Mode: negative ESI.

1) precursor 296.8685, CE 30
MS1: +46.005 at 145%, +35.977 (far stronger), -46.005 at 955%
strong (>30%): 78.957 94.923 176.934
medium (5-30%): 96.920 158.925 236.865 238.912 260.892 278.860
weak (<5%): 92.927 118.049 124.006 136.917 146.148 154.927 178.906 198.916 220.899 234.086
Likely inorganic or metal-containing ion. Estimated probability 0.80. Retention 1.3 min.

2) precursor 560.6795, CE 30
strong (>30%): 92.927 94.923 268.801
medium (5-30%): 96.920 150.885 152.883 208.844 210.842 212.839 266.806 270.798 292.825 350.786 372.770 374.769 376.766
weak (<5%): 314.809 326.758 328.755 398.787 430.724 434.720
Likely inorganic or metal-containing ion. Estimated probability 0.80. Retention 1.1 min.

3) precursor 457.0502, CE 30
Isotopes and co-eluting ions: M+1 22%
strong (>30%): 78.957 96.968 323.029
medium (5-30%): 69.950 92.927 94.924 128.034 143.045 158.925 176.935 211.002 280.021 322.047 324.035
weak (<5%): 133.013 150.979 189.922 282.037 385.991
Unassigned. Retention 1.5 min.

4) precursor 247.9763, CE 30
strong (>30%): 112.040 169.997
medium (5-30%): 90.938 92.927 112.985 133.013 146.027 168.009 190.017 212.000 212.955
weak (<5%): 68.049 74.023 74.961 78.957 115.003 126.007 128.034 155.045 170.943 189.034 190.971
Mass differences fit HPO3 to 168.009. Retention 1.5 min.

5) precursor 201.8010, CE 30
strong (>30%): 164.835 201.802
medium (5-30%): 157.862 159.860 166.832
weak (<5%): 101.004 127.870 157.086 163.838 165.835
Likely inorganic or metal-containing ion. Estimated probability 0.80. Retention 0.1 min.

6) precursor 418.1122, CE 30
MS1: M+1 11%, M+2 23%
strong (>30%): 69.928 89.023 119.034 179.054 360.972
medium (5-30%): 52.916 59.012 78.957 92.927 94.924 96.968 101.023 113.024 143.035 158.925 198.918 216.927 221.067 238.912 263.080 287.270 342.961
No confident match or formula. Retention 1.4 min.

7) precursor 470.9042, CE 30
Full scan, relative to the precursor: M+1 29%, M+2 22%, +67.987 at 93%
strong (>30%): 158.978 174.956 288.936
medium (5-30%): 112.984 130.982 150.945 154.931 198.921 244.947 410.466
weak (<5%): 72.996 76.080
Likely inorganic or metal-containing ion. Estimated probability 0.80. Retention 1.0 min.

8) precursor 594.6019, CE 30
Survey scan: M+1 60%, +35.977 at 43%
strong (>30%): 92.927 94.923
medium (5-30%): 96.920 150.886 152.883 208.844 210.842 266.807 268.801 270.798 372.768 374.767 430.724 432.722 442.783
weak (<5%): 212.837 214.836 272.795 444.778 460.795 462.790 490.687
Likely inorganic or metal-containing ion. Estimated probability 0.65. Retention 1.1 min.

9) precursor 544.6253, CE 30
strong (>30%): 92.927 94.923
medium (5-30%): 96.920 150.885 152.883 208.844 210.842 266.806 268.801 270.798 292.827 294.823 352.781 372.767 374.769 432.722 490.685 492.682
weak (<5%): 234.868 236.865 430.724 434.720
Likely inorganic or metal-containing ion. Estimated probability 0.80. Retention 1.2 min.

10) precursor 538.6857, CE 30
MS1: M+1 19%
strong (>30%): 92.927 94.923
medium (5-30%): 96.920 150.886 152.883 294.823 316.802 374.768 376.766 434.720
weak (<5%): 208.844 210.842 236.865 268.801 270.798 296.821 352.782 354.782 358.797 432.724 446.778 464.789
Likely inorganic or metal-containing ion. Estimated probability 0.80. Retention 1.1 min.

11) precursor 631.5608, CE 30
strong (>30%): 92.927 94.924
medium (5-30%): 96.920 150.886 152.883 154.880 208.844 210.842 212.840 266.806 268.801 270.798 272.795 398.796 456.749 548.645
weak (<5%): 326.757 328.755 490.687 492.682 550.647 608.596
Likely inorganic or metal-containing ion. Estimated probability 0.65. Retention 1.2 min.

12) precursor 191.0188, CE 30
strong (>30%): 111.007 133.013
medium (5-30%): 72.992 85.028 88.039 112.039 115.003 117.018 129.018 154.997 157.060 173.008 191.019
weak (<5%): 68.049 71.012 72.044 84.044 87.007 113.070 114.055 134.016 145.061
Ion C6H7O7-, likely [M-H]- of C6H8O7; structure open. Estimated probability 0.83. Retention 1.4 min.
Peak assignments: m/z 72.992 C2HO3- loss of C4H6O4; m/z 85.028 C4H5O2- loss of C2H2O5; m/z 111.007 C5H3O3- loss of CH4O4; m/z 115.003 C4H3O4- loss of C2H4O3; m/z 117.018 C4H5O4- loss of C2H2O3; m/z 129.018 C5H5O4- loss of CH2O3; m/z 133.013 C4H5O5- loss of C2H2O2; m/z 173.008 C6H5O6- loss of H2O; m/z 191.019 C6H7O7- precursor
Ranked candidates for C6H8O7 [M-H]-: Citric acid, O=C(O)CC(O)(CC(=O)O)C(=O)O: 0.22; Isocitric acid, O=C(O)CC(C(=O)O)C(O)C(=O)O: 0.08; Glucaro-1,4-lactone, O=C1OC(C(O)C(=O)O)C(O)C1O: 0.07; not listed: 0.63

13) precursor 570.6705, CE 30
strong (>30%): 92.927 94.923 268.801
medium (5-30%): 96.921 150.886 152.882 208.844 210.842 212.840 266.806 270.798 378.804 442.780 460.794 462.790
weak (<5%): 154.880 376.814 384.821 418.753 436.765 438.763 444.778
Likely inorganic or metal-containing ion. Estimated probability 0.65. Retention 1.1 min.

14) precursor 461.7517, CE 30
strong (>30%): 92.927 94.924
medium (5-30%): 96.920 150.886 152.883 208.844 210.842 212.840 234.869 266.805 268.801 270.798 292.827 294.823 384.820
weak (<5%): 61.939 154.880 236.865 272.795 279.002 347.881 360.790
Likely inorganic or metal-containing ion. Estimated probability 0.65. Retention 1.1 min.

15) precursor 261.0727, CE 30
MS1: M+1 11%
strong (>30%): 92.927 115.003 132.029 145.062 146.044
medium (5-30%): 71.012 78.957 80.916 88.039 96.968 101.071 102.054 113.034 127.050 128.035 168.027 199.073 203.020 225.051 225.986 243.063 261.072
The ion is C9H13N2O7-. Estimated probability 1.00. Retention 1.3 min.
Peak assignments: m/z 101.071 C4H9N2O- loss of C5H4O6; m/z 102.054 C4H8NO2- loss of C5H5NO5; m/z 113.034 C4H5N2O2- loss of C5H8O5; m/z 115.003 C4H3O4- loss of C5H10N2O3; m/z 127.050 C5H7N2O2- loss of C4H6O5; m/z 128.035 C5H6NO3- loss of C4H7NO4; m/z 132.029 C4H6NO4- loss of C5H7NO3; m/z 145.062 C5H9N2O3- loss of C4H4O4; m/z 146.044 C5H8NO4- loss of C4H5NO3; m/z 261.072 C9H13N2O7- precursor

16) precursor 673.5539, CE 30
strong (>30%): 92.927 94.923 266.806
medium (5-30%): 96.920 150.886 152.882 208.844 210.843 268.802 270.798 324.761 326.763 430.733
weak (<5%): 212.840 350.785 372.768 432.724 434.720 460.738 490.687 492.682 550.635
Likely inorganic or metal-containing ion. Estimated probability 0.80. Retention 1.2 min.

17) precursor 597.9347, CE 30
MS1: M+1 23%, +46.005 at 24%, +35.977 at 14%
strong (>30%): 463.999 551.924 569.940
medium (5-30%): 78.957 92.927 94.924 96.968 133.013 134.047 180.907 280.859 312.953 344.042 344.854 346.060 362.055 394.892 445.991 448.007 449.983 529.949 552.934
Likely inorganic or metal-containing ion. Estimated probability 0.65. Retention 1.5 min.

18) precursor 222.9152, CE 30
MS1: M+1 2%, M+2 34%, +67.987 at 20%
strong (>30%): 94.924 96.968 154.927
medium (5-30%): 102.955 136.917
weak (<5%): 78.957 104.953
Likely inorganic or metal-containing ion. Estimated probability 0.80. Retention 1.1 min.

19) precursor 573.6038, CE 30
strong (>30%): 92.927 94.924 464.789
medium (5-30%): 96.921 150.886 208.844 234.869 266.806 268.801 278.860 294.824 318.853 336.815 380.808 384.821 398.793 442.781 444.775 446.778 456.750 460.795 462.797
Likely inorganic or metal-containing ion. Estimated probability 0.65. The spectrum may be mixed. Retention 1.2 min.

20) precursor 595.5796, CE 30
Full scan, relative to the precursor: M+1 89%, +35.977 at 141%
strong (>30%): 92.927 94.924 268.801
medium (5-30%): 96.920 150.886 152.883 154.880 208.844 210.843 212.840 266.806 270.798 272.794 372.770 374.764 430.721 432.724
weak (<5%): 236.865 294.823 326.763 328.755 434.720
Likely inorganic or metal-containing ion. Estimated probability 0.65. Retention 1.2 min.

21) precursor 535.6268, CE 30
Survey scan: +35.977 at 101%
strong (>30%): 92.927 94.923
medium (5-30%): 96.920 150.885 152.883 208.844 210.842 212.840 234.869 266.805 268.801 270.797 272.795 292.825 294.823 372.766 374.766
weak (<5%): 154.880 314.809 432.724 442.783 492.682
Likely inorganic or metal-containing ion. Estimated probability 0.65. Retention 1.2 min.

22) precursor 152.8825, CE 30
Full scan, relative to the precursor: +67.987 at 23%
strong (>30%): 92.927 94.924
Likely inorganic or metal-containing ion. This scan alone may not settle the call. Estimated probability 0.76. Retention 1.5 min.

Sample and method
Species: Homo sapiens
Acquired on: Agilent 6545 QTOF
Material: breast cancer cells
Extract: 80% methanol
Genotype: KDM2B knockdown (shKDM2B)
Strain: MDA-MB-231
Run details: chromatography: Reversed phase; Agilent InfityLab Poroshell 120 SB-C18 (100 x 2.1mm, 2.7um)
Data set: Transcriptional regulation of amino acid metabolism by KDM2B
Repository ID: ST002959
